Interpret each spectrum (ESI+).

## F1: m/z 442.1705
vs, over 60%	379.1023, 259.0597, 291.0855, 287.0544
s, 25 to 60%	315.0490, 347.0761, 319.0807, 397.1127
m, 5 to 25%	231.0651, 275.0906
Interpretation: Precursor loses C2H7N to 397.1127. Eluted at 113 s.

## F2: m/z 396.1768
vs, over 60%	187.1442 [C9H19N2O2+], 120.0808 [C8H10N+], 176.1071 [C11H14NO+], 221.1285 [C12H17N2O2+]
s, 25 to 60%	74.0603 [C3H8NO+], 148.0603 [C5H10NO4+]
m, 5 to 25%	249.1236 [C13H17N2O3+], 101.0710 [C4H9N2O+], 215.1392 [C10H19N2O3+], 86.0965 [C5H12N+]
Interpretation: [M+H]+ of C18H25N3O7; a weak lead is Thr-Phe-Glu, CC(O)C(N)C(=O)NC(Cc1ccccc1)C(=O)NC(CCC(=O)O)C(=O)O or something close to it. Class: Polypeptides. (p = 0.52). Eluted at 94 s.
Possible structures for C18H25N3O7 [M+H]+ (probability): 41% Thr-Phe-Glu, CC(O)C(N)C(=O)NC(Cc1ccccc1)C(=O)NC(CCC(=O)O)C(=O)O; 3% Phe-Thr-Glu, CC(O)C(NC(=O)C(N)Cc1ccccc1)C(=O)NC(CCC(=O)O)C(=O)O; 56% other

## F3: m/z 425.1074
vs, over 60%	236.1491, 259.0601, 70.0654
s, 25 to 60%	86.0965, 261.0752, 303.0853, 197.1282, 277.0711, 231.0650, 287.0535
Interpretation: Ranked ion formulas (unconfirmed): C16H23N2NaO8P+ (score 0.18, explains 92%). Small ions: 86.0965 C5H12N+, 70.0654 C4H8N+. Often a marker: 86.0965 (leucine or isoleucine immonium), 70.0654 (proline immonium); isomers are possible. Eluted at 119 s.

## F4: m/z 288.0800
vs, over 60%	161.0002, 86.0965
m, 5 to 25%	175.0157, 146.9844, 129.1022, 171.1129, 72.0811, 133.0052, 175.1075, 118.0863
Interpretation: Small ions: 86.0965 C5H12N+, 72.0811 C4H10N+. Often a marker: 86.0965 (leucine or isoleucine immonium); isomers are possible. Eluted at 96 s.

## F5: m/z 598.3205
vs, over 60%	300.1546 [C13H22N3O5+]
s, 25 to 60%	203.1022 [C8H15N2O4+], 70.0654 [C4H8N+], 86.0966 [C5H12N+]
m, 5 to 25%	236.1493, 228.1348 [C10H18N3O3+], 129.1022 [C6H13N2O+], 299.1726, 211.1077 [C10H15N2O3+], 195.1119 [C10H15N2O2+]
Interpretation: Likely formula C26H43N7O9 ([M+H]+, ion C26H44N7O9+). A better scan would help confirm this. (p = 0.82). Eluted at 99 s.

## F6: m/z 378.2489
vs, over 60%	236.1492 [C10H22NO5+], 378.2487 [C18H36NO7+ (precursor)]
s, 25 to 60%	360.2380 [C18H34NO6+]
m, 5 to 25%	229.1070, 81.0700 [C6H9+], 237.1524, 259.0598, 319.0810, 144.1018 [C7H14NO2+], 347.0750
Interpretation: Best ion formula, uncertain: C18H36NO7+. A better scan would help confirm this. (p = 0.64). Eluted at 110 s.

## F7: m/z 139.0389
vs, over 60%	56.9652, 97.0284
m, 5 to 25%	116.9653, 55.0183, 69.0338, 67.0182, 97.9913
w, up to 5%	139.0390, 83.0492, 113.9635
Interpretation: Best ion formula, uncertain: C7H7O3+. Possibly formed in the source. Some main peaks are unassigned, so the spectrum may be mixed. Eluted at 106 s.

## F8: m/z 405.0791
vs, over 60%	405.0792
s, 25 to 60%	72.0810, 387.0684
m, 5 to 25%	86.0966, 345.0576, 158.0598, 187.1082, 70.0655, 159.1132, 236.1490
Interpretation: Precursor loses H2O to 387.0684, C2H4O2 to 345.0576. Small ions: 86.0966 C5H12N+, 72.0810 C4H10N+, 70.0655 C4H8N+. Often a marker: 86.0966 (leucine or isoleucine immonium), 70.0655 (proline immonium); isomers are possible. Eluted at 103 s.

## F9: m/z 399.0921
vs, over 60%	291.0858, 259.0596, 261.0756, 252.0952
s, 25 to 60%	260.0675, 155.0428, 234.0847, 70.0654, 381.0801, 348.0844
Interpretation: Small ions: 70.0654 C4H8N+. Often a marker: 70.0654 (proline immonium); isomers are possible. Eluted at 103 s.

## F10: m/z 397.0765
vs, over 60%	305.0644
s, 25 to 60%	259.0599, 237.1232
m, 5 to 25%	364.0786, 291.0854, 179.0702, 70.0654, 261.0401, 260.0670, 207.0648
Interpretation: Ranked ion formulas (unconfirmed): C18H13N4O7+ (score 0.11, explains 94%). Small ions: 70.0654 C4H8N+. Often a marker: 70.0654 (proline immonium); isomers are possible. Eluted at 108 s.

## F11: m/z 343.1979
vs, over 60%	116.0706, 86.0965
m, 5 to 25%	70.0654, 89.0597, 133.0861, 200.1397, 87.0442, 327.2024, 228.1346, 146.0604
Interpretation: Ranked ion formulas (unconfirmed): C15H27N4O5+ (score 0.08, explains 98%). Small ions: 133.0861 C6H13O3+, 116.0706 C5H10NO2+, 89.0597 C4H9O2+, 87.0442 C4H7O2+, 86.0965 C5H12N+, 70.0654 C4H8N+. Often a marker: 89.0597 (polyethylene glycol unit), 86.0965 (leucine or isoleucine immonium), 70.0654 (proline immonium); isomers are possible. Eluted at 97 s.

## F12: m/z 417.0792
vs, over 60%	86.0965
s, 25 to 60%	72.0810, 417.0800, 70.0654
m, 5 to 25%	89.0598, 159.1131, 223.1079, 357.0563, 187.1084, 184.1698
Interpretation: Small ions: 89.0598 C4H9O2+, 86.0965 C5H12N+, 72.0810 C4H10N+, 70.0654 C4H8N+. Often a marker: 89.0598 (polyethylene glycol unit), 86.0965 (leucine or isoleucine immonium), 70.0654 (proline immonium); isomers are possible. Eluted at 117 s.

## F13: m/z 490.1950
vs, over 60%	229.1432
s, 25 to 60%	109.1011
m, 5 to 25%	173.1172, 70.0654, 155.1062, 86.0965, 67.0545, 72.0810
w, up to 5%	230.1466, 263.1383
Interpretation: Small ions: 109.1011 C8H13+, 86.0965 C5H12N+, 72.0810 C4H10N+, 70.0654 C4H8N+, 67.0545 C5H7+. Eluted at 114 s.

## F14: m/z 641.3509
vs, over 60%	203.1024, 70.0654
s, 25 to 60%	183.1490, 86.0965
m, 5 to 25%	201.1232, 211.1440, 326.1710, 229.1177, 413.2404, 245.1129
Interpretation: Small ions: 86.0965 C5H12N+, 70.0654 C4H8N+. Often a marker: 86.0965 (leucine or isoleucine immonium), 70.0654 (proline immonium); isomers are possible. Eluted at 115 s.

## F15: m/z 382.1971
vs, over 60%	86.0966 [C5H12N+], 173.1286 [C8H17N2O2+]
s, 25 to 60%	382.1961 [C18H28N3O6+ (precursor)], 269.1129 [C12H17N2O5+], 182.0816 [C9H12NO3+], 201.1235 [C9H17N2O3+]
m, 5 to 25%	136.0756 [C8H10NO+], 70.0654 [C4H8N+], 165.0543 [C9H9O3+], 60.0449 [C2H6NO+]
Interpretation: [M+H]+ of C18H27N3O6; a weak lead is Ile-Ser-Tyr, CCC(C)C(N)C(=O)NC(CO)C(=O)NC(Cc1ccc(O)cc1)C(=O)O or something close to it. Class: Polypeptides. (p = 0.53). Eluted at 97 s.
Possible structures for C18H27N3O6 [M+H]+ (probability): 53% Ile-Ser-Tyr, CCC(C)C(N)C(=O)NC(CO)C(=O)NC(Cc1ccc(O)cc1)C(=O)O; 47% other

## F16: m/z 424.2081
vs, over 60%	86.0965 [C5H12N+]
s, 25 to 60%	120.0807 [C8H10N+], 162.0760 [C6H12NO4+], 136.0755 [C8H10NO+], 235.1075 [C12H15N2O3+], 215.1390 [C10H19N2O3+], 70.0654 [C4H8N+], 243.1334 [C11H19N2O4+]
m, 5 to 25%	116.0706 [C5H10NO2+], 213.1234 [C10H17N2O3+]
Interpretation: Best ion formula, uncertain: C20H30N3O7+. (p = 0.59). Eluted at 104 s.
Possible structures for C20H29N3O7 [M+H]+ (probability): 6% Glu-Leu-Tyr, CC(C)CC(NC(=O)C(N)CCC(=O)O)C(=O)NC(Cc1ccc(O)cc1)C(=O)O; 6% Leu-Glu-Tyr, CC(C)CC(N)C(=O)NC(CCC(=O)O)C(=O)NC(Cc1ccc(O)cc1)C(=O)O; 5% Leu-Tyr-Glu, CC(C)CC(N)C(=O)NC(Cc1ccc(O)cc1)C(=O)NC(CCC(=O)O)C(=O)O; 5% Ile-Glu-Tyr, CCC(C)C(N)C(=O)NC(CCC(=O)O)C(=O)NC(Cc1ccc(O)cc1)C(=O)O; 78% other

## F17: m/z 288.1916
vs, over 60%	86.0965 [C5H12N+]
m, 5 to 25%	171.1130 [C8H15N2O2+], 175.1079 [C7H15N2O3+], 161.0002, 72.0811 [C4H10N+], 118.0864 [C5H12NO2+], 129.1023 [C6H13N2O+], 143.1180 [C7H15N2O+], 69.0702 [C5H9+]
w, up to 5%	175.0152
Interpretation: [M+H]+ of C13H25N3O4; a weak lead is Ile-Gly-Val, CCC(C)C(N)C(=O)NCC(=O)NC(C(=O)O)C(C)C or something close to it. Class: Polypeptides. (p = 0.56). Eluted at 97 s.
Possible structures for C13H25N3O4 [M+H]+ (probability): 56% Ile-Gly-Val, CCC(C)C(N)C(=O)NCC(=O)NC(C(=O)O)C(C)C; 6% Leu-Gly-Val, CC(C)CC(N)C(=O)NCC(=O)NC(C(=O)O)C(C)C; 38% other

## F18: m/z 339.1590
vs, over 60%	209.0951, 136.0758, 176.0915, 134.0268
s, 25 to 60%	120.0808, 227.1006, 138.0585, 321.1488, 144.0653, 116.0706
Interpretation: Precursor loses H2O to 321.1488. Small ions: 144.0653 C6H10NO3+, 136.0758 C8H10NO+, 120.0808 C8H10N+, 116.0706 C5H10NO2+. Often a marker: 136.0758 (tyrosine immonium), 120.0808 (phenylalanine immonium); isomers are possible. Eluted at 98 s.

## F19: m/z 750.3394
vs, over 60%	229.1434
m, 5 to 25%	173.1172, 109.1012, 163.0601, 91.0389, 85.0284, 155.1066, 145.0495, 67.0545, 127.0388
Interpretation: Ranked ion formulas (unconfirmed): C30H56NO20+ (score 0.51, explains 97%). Under C30H56NO20+: fragment formulas: 229.1434 C12H21O4+, 173.1172 C9H17O3+, 163.0601 C6H11O5+, 155.1066 C9H15O2+, 145.0495 C6H9O4+, 127.0388 C6H7O3+, 109.1012 C8H13+, 91.0389 C3H7O3+, 85.0284 C4H5O2+, 67.0545 C5H7+. Eluted at 107 s.

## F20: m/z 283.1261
vs, over 60%	89.0597 [C4H9O2+], 283.1264 [C11H20N2NaO5+ (precursor)]
s, 25 to 60%	133.0860 [C6H13O3+], 194.0811 [C10H12NO3+]
m, 5 to 25%	170.0426 [C5H9NNaO4+], 166.0860 [C9H12NO2+], 152.0344 [C7H6NO3+], 168.0992 [C7H15NNaO2+], 87.0440 [C4H7O2+]
w, up to 5%	239.1492
Interpretation: Best ion formula, uncertain: C11H20N2NaO5+. This spectrum alone may not be enough to confirm it. (p = 0.74). Eluted at 100 s.

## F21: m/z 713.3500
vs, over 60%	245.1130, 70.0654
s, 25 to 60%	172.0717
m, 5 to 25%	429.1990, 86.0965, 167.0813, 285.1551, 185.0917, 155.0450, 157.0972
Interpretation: Small ions: 157.0972 C7H13N2O2+, 155.0450 C6H7N2O3+, 86.0965 C5H12N+, 70.0654 C4H8N+. Often a marker: 86.0965 (leucine or isoleucine immonium), 70.0654 (proline immonium); isomers are possible. Eluted at 109 s.

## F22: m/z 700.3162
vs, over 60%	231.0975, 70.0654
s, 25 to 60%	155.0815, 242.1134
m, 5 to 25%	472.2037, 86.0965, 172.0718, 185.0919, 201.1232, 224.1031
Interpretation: Small ions: 155.0815 C7H11N2O2+, 86.0965 C5H12N+, 70.0654 C4H8N+. Often a marker: 70.0654 (proline immonium); isomers are possible. Eluted at 99 s.

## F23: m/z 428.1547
vs, over 60%	365.0867 [C18H13N4O5+]
s, 25 to 60%	287.0544 [C15H11O6+], 347.0764 [C18H11N4O4+], 263.0548 [C13H11O6+], 70.0654 [C4H8N+], 259.0597 [C14H11O5+], 291.0495 [C12H9N3O6+•], 383.0979 [C18H15N4O6+], 273.0394 [C14H9O6+], 245.0446 [C13H9O5+]
Interpretation: Best ion formula, uncertain: C20H22N5O6+. (p = 0.57). Eluted at 103 s.

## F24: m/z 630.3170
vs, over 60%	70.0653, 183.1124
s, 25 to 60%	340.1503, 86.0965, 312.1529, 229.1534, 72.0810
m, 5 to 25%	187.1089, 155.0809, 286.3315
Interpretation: Best ion formula, uncertain: C27H45N6O11+. What was isolated is the M+1 isotope of that ion. (p = 0.57). Eluted at 120 s.

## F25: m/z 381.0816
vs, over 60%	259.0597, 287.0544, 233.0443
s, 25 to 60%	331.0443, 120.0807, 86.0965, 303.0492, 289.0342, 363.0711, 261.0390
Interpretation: Precursor loses H2O to 363.0711. Small ions: 120.0807 C8H10N+, 86.0965 C5H12N+. Often a marker: 120.0807 (phenylalanine immonium), 86.0965 (leucine or isoleucine immonium); isomers are possible. Eluted at 105 s.

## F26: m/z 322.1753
vs, over 60%	72.0810 [C4H10N+]
s, 25 to 60%	166.0862 [C9H12NO2+], 223.1076 [C11H15N2O3+], 120.0807 [C8H10N+]
m, 5 to 25%	157.0971 [C7H13N2O2+], 136.0617, 177.1023 [C10H13N2O+], 129.1021 [C6H13N2O+], 191.0846 [C15H11+], 86.0965 [C5H12N+]
Interpretation: [M+H]+ of C16H23N3O4; a weak lead is Val-Gly-Phe, CC(C)C(N)C(=O)NCC(=O)NC(Cc1ccccc1)C(=O)O or something close to it. (p = 0.64). Eluted at 110 s.
Possible structures for C16H23N3O4 [M+H]+ (probability): 64% Val-Gly-Phe, CC(C)C(N)C(=O)NCC(=O)NC(Cc1ccccc1)C(=O)O; 36% other

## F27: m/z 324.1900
vs, over 60%	324.1891 [C14H27N3NaO4+ (precursor)], 251.1393 [C13H19N2O3+]
s, 25 to 60%	211.1056 [C8H16N2NaO3+], 266.1619 [C14H22N2O3+•], 310.1518
m, 5 to 25%	270.9579, 70.0656 [C4H8N+], 252.9480, 279.0858, 87.0441 [C4H7O2+]
Interpretation: Best ion formula, uncertain: C14H27N3NaO4+. A better scan would help confirm this. (p = 0.73). Eluted at 101 s.

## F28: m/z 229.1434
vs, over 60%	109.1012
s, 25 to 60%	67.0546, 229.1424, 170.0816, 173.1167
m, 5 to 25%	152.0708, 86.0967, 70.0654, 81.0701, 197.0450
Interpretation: Small ions: 170.0816 C8H12NO3+, 109.1012 C8H13+, 86.0967 C5H12N+, 81.0701 C6H9+, 70.0654 C4H8N+, 67.0546 C5H7+. Often a marker: 86.0967 (leucine or isoleucine immonium), 70.0654 (proline immonium); isomers are possible. Eluted at 115 s.

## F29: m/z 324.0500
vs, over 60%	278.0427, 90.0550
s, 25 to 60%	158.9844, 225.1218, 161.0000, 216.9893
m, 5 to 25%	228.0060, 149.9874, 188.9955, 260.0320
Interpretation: Small ions: 90.0550 C3H8NO2+. Eluted at 95 s.

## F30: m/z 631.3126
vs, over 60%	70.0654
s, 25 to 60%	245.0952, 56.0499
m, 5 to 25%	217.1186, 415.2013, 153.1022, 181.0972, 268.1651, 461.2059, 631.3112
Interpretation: Small ions: 153.1022 C8H13N2O+, 70.0654 C4H8N+, 56.0499 C3H6N+. Often a marker: 70.0654 (proline immonium); isomers are possible. Eluted at 93 s.

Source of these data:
Source given for the study: environmental samples
MS platform: Q Exactive
Preparation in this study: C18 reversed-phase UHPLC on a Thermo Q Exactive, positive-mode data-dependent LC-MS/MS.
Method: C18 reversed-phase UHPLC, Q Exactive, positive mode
Project: EMP 500 Metabolomics
